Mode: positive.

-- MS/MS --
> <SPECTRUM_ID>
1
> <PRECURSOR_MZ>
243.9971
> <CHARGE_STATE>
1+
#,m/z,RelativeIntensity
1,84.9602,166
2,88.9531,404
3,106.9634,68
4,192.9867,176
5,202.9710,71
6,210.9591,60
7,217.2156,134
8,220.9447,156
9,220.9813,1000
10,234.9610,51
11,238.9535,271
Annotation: Likely inorganic or metal-containing ion. Observed at 0.5 min.

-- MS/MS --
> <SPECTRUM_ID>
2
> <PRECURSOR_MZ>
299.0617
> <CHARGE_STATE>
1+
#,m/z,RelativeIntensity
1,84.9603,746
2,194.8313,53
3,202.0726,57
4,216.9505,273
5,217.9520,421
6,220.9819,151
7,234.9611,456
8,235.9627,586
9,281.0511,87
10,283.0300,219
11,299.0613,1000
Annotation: Likely inorganic or metal-containing ion. Observed at 0.5 min.

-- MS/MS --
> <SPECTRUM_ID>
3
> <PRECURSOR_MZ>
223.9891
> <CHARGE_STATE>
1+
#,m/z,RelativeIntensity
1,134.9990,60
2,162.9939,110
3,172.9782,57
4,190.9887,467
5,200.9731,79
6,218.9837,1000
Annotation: Likely metal adduct ion. Observed at 0.5 min.

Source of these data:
Source given for the study: environmental samples
Instrument: Q Exactive HF
Preparation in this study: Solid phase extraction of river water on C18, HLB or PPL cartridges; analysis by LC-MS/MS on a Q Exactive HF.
Extract: PPL solid phase extraction
Material: river water dissolved organic matter
Study: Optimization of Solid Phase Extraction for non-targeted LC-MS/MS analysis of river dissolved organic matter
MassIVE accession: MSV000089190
